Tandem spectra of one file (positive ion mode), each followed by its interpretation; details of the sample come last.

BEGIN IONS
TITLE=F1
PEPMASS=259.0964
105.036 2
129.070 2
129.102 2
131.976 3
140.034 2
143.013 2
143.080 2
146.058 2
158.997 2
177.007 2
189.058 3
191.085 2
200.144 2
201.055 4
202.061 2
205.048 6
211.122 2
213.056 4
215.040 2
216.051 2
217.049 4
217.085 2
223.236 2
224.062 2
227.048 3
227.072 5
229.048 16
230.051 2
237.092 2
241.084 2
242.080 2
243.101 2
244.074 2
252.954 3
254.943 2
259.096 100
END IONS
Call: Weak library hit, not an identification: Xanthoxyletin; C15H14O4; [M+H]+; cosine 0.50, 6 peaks. Formula candidates: C15H15O4+, score 0.93. If right, neutral C15H14O4, [M+H]+. Under C15H15O4+: assigned ions: 241.084 C15H13O3+, 229.048 C13H9O4+, 217.085 C13H13O3+, 217.049 C12H9O4+, 205.048 C11H9O4+, 201.055 C12H9O3+, 129.070 C10H9+. Precursor loses H2O to 241.084, C2H2O to 217.085, C3H6 to 217.049. Elutes at 1.6 min.

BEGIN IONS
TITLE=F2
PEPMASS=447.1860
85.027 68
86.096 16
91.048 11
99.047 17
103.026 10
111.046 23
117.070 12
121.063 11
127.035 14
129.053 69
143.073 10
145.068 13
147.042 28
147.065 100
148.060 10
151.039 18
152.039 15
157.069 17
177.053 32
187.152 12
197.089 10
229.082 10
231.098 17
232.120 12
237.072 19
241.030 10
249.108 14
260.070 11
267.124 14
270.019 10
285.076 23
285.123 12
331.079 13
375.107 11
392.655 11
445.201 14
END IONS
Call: Precursor loses C6H12O6 to 267.124. By mass alone: 117.070 C9H9+, 86.096 C5H12N+. Often a marker: 86.096 (leucine or isoleucine immonium); isomers are possible. Elutes at 1.9 min.

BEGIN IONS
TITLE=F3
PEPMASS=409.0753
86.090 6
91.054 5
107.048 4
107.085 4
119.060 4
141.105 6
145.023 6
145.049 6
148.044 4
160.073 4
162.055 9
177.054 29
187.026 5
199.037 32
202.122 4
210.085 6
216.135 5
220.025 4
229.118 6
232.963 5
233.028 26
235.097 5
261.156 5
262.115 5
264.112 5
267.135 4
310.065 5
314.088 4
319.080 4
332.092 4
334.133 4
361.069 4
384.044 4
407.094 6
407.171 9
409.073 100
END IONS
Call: [M+Na]+ of C16H18O11; probably O-Feruloylgalactaric acid, COc1cc(C=CC(=O)OC(C(=O)O)C(O)C(O)C(O)C(=O)O)ccc1O or a near isomer. A better scan would help confirm this. Estimated probability 0.85. Elutes at 1.8 min.
Possible structures for C16H18O11 [M+Na]+ (probability): 0.47 O-Feruloylgalactaric acid, COc1cc(C=CC(=O)OC(C(=O)O)C(O)C(O)C(O)C(=O)O)ccc1O | 0.53 not listed
Peaks: 409.073: precursor | 235.097: C13H15O4+ (loss of C3H3NaO7) | 177.054: C10H9O3+ | 145.049: C6H9O4+ | 107.085: C8H11+ | 107.048: C7H7O+ | 91.054: C7H7+

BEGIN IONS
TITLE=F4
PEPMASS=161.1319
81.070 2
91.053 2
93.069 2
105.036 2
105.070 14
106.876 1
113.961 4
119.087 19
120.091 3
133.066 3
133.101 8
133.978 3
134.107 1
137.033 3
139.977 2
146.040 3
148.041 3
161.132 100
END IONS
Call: Ion formula C12H17+; adduct and structure open. A better scan would help confirm this. Elutes at 1.9 min.

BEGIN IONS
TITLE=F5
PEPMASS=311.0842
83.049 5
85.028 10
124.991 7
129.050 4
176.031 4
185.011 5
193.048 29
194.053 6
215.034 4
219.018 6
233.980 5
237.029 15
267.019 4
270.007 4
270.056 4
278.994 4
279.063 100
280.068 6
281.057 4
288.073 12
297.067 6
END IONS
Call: Likely metal adduct ion. Estimated probability 0.61. Elutes at 1.8 min.

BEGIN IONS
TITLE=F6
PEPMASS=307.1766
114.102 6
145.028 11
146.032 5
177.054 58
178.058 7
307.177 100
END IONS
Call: [M+H]+ of C15H22N4O3, probably Feruloyl agmatine, COc1cc(C=CC(=O)NCCCCNC(=N)N)ccc1O. Likely class: Cinnamic acids and derivatives. Estimated probability 0.82. Elutes at 1.9 min.
Possible structures for C15H22N4O3 [M+H]+ (probability): 0.82 Feruloyl agmatine, COc1cc(C=CC(=O)NCCCCNC(=N)N)ccc1O | 0.18 not listed
Peaks: 307.177: precursor | 177.054: C10H9O3+ feruloyl acylium | 145.028: C9H5O2+ (loss of C6H18N4O) | 114.102: C5H12N3+ (loss of C10H11NO3)

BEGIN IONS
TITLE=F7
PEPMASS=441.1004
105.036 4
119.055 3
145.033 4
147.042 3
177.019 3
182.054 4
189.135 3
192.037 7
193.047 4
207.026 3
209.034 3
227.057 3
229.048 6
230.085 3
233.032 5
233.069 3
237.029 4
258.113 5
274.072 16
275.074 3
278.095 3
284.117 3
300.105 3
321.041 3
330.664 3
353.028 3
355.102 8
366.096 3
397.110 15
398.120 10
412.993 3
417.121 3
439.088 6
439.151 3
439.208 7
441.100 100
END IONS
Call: Best ion formula, uncertain: C17H22NaO12+. Elutes at 1.6 min.

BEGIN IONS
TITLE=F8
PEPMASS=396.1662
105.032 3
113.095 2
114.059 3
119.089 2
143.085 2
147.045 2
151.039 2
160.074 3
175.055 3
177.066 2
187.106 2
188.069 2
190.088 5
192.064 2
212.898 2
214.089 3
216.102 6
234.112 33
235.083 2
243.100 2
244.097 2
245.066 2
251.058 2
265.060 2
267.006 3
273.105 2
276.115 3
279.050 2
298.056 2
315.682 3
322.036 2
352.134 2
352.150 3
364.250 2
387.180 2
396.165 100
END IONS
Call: Ion C19H26NO8+, likely [M+H]+ of C19H25NO8; structure open. A better scan would help confirm this. Estimated probability 0.81. Elutes at 1.6 min.
Peaks: 396.165: precursor | 298.056: C12H12NO8+ (loss of C7H14) | 279.050: C13H11O7+ (loss of C6H15NO) | 245.066: C10H13O7+ (loss of C9H13NO) | 244.097: C14H14NO3+ (loss of C5H12O5) | 243.100: C15H15O3+ (loss of C4H11NO5) | 234.112: C13H16NO3+ (loss of C6H10O5) | 216.102: C13H14NO2+ (loss of C6H12O6) | 192.064: C10H10NO3+ | 188.069: C11H10NO2+ | 160.074: C10H10NO+ | 151.039: C8H7O3+ | 143.085: C11H11+ | 113.095: C7H13O+ | 105.032: C7H5O+

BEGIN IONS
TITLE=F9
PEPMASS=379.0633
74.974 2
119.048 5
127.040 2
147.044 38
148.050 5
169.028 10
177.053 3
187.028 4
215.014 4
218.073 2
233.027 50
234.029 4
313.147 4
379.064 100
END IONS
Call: [M+Na]+ of C15H16O10; best candidate, uncertain: Coumaroyl + C6H9O8, O=C(C=Cc1ccc(O)cc1)OC(C(=O)O)C(O)C(O)C(O)C(=O)O. Estimated probability 0.63. Elutes at 1.7 min.
Possible structures for C15H16O10 [M+Na]+ (probability): 0.63 Coumaroyl + C6H9O8, O=C(C=Cc1ccc(O)cc1)OC(C(=O)O)C(O)C(O)C(O)C(=O)O | 0.37 not listed
Peaks: 379.064: precursor | 215.014: C6H8NaO7+ (loss of C9H8O3) | 147.044: C9H7O2+ | 127.040: C6H7O3+ | 119.048: C8H7O+

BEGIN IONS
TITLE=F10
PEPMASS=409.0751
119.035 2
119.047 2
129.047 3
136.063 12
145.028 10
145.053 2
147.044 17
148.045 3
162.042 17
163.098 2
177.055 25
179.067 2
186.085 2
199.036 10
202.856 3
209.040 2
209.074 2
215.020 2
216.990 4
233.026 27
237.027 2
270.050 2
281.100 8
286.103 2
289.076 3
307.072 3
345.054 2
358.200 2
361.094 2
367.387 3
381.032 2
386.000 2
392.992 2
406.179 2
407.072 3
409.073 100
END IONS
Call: Ion C16H18NaO11+, likely [M+Na]+ of C16H18O11; structure open. A better scan would help confirm this. Estimated probability 0.75. Elutes at 1.6 min.
Possible structures for C16H18O11 [M+Na]+ (probability): 0.15 O-Feruloylgalactaric acid, COc1cc(C=CC(=O)OC(C(=O)O)C(O)C(O)C(O)C(=O)O)ccc1O | 0.85 not listed
Peaks: 409.073: precursor | 345.054: C15H14NaO8+ (loss of CH2O2 + H2O) | 233.026: C6H10NaO8+ (loss of C10H8O3) | 209.040: C8H10NaO5+ | 199.036: C10H8NaO3+ | 179.067: C8H12NaO3+ | 177.055: C10H9O3+ | 147.044: C9H7O2+ | 145.028: C9H5O2+ | 119.047: C6H8NaO+ | 119.035: C4H7O4+

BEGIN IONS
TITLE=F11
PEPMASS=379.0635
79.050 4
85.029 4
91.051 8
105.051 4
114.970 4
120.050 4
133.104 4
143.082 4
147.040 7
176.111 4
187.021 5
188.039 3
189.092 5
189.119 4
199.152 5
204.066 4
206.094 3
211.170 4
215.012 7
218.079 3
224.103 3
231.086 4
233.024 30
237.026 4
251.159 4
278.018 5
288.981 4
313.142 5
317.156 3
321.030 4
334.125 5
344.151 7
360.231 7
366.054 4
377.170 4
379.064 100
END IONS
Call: Ion formula C15H16NaO10+; adduct and structure open. A better scan would help confirm this. Elutes at 1.7 min.

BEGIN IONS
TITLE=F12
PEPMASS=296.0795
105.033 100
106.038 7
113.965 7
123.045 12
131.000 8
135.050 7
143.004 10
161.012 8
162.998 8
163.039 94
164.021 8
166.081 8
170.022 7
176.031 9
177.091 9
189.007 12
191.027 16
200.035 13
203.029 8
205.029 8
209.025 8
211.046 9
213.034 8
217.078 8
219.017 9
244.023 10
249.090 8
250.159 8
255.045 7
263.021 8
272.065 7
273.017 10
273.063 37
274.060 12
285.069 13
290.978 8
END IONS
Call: By mass alone: 123.045 C7H7O2+. Elutes at 1.7 min.

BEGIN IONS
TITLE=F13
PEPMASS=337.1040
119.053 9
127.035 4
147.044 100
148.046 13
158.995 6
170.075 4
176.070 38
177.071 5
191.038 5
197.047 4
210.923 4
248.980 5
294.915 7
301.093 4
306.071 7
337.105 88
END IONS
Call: Best ion formula, uncertain: C18H18NaO5+. A better scan would help confirm this. Estimated probability 0.75. Elutes at 1.9 min.
Peaks: 337.105: precursor | 147.044: C9H7O2+ (loss of C9H11NaO3)

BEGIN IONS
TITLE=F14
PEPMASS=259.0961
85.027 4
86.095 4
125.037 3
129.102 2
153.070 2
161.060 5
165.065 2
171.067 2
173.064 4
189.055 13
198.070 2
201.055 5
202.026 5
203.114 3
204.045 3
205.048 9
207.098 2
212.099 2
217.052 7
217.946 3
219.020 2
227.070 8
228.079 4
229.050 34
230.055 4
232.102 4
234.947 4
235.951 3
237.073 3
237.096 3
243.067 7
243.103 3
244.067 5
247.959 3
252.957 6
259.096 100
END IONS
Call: Precursor loses CH4O to 227.070. By mass alone: 86.095 C5H12N+. Elutes at 1.6 min.

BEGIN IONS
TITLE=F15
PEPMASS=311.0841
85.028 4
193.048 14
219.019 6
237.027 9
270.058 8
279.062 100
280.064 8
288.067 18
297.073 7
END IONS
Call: Likely metal adduct ion. Estimated probability 0.61. Elutes at 1.8 min.

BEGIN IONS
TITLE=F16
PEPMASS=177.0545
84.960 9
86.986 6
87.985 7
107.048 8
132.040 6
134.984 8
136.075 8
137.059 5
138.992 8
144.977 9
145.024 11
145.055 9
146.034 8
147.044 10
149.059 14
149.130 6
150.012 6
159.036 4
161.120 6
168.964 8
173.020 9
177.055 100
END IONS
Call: Ion formula C10H9O3+; adduct and structure open. Possibly formed in the source. Elutes at 1.6 min.

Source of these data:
Source: Citrus sinensis
Acquired on: maXis 4G
Preparation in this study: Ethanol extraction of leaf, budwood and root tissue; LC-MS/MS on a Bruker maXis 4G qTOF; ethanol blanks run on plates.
Sample metadata: setting: orchard grove; health: Sick; material: Roots; strain: Valencia scion; genotype: rootstock Swingle; extract: ethanol; disease rating: 5
Title: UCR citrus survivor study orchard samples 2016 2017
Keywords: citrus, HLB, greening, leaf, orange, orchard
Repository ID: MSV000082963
